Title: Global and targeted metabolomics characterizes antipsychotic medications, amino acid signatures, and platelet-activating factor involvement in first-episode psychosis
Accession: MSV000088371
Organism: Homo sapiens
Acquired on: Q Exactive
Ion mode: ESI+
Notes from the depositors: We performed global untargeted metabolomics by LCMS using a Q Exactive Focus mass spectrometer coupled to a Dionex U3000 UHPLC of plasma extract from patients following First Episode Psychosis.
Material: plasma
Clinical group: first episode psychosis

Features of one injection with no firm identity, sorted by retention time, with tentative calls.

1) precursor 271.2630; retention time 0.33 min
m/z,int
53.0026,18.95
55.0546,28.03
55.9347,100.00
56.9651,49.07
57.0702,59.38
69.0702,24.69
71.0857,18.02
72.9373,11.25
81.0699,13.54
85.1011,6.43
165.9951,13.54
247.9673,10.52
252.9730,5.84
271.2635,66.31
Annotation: The ion is C17H35O2+.

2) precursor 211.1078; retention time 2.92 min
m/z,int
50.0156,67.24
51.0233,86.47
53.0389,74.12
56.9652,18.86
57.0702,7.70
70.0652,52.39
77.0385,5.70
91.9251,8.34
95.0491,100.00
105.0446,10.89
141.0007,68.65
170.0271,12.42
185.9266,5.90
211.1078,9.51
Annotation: Tentative composition C10H15N2O3+. Estimated probability 0.67.
Peaks: 211.1078 C10H15N2O3+ precursor; 105.0446 C6H5N2+ loss of C4H10O3; 95.0491 C6H7O+ loss of C4H8N2O2; 77.0385 C6H5+ loss of C4H10N2O3; 70.0652 C4H8N+ loss of C6H7NO3; 57.0702 C4H9+ loss of C6H6N2O3; 53.0389 C4H5+ loss of C6H10N2O3; 51.0233 C4H3+ loss of C6H12N2O3; 50.0156 C4H2+•

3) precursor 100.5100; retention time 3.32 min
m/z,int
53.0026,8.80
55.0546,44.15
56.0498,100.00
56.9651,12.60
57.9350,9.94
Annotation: No annotation.

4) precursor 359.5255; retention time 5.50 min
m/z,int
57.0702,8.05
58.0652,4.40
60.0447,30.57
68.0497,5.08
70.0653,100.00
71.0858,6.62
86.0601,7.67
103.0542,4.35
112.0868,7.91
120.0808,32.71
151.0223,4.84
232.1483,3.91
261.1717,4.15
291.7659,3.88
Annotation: By mass alone: 120.0808 C8H10N+, 112.0868 C5H10N3+, 86.0601 C4H8NO+, 71.0858 C5H11+, 70.0653 C4H8N+, 68.0497 C4H6N+, 60.0447 C2H6NO+, 57.0702 C4H9+.

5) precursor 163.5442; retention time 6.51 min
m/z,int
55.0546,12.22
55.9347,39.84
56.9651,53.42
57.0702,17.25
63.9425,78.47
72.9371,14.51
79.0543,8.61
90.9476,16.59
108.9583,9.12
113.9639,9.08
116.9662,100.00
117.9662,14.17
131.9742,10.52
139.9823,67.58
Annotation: Reads as inorganic or metal-containing ion. Estimated probability 0.80.

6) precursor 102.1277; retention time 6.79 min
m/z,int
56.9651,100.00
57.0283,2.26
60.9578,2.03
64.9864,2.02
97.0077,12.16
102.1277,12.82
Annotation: Tentative composition C6H16N+. This spectrum alone may not be enough to confirm it. Much of the strong signal is not assigned to this ion.

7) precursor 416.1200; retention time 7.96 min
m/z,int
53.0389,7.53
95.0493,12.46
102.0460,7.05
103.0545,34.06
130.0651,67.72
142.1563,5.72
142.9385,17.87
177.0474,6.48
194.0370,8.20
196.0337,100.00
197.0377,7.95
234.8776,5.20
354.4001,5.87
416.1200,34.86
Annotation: By mass alone: 130.0651 C9H8N+, 103.0545 C8H7+, 95.0493 C6H7O+, 53.0389 C4H5+.

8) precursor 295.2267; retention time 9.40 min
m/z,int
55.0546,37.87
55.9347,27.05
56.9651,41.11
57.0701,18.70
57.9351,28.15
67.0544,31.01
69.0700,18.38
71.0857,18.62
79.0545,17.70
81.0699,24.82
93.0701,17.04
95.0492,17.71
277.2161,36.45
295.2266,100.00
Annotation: Likely formula C18H30O3 ([M+H]+, ion C18H31O3+). Estimated probability 0.96.
Peaks: 295.2266 C18H31O3+ precursor; 277.2161 C18H29O2+ loss of H2O; 95.0492 C6H7O+; 93.0701 C7H9+; 81.0699 C6H9+; 79.0545 C6H7+; 71.0857 C5H11+; 69.0700 C5H9+; 67.0544 C5H7+; 57.0701 C4H9+; 55.0546 C4H7+

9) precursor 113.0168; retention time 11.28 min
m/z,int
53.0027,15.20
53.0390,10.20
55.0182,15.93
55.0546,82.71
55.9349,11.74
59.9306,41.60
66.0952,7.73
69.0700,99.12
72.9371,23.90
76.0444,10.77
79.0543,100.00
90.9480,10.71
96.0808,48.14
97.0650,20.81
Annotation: By mass alone: 53.0390 C4H5+.

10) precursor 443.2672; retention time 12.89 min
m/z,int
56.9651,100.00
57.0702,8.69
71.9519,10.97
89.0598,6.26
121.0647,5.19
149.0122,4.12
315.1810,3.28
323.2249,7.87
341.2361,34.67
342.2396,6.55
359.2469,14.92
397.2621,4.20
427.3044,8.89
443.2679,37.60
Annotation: By mass alone: 121.0647 C8H9O+, 89.0598 C4H9O2+, 57.0702 C4H9+.

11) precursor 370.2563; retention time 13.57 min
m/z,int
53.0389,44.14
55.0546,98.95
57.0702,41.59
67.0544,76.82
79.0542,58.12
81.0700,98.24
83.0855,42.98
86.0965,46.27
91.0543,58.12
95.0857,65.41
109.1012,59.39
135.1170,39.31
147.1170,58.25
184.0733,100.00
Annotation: By mass alone: 147.1170 C11H15+, 135.1170 C10H15+, 109.1012 C8H13+, 95.0857 C7H11+, 91.0543 C7H7+, 86.0965 C5H12N+, 83.0855 C6H11+, 81.0700 C6H9+, 79.0542 C6H7+, 67.0544 C5H7+, 57.0702 C4H9+, 55.0546 C4H7+, 53.0389 C4H5+.

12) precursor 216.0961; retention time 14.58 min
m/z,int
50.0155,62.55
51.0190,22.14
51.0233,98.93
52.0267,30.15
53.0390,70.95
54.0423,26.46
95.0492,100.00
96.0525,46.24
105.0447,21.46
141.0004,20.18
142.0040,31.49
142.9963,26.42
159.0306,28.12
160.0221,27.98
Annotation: Unassigned.

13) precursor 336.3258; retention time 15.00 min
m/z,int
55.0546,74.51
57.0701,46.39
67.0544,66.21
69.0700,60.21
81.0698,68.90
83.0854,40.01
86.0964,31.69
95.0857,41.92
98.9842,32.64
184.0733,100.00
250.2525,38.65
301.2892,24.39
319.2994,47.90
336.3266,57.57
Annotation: Mass differences fit NH3 to 319.2994, H2O + NH3 to 301.2892. By mass alone: 95.0857 C7H11+, 86.0964 C5H12N+, 83.0854 C6H11+, 81.0698 C6H9+, 69.0700 C5H9+, 67.0544 C5H7+, 57.0701 C4H9+, 55.0546 C4H7+.
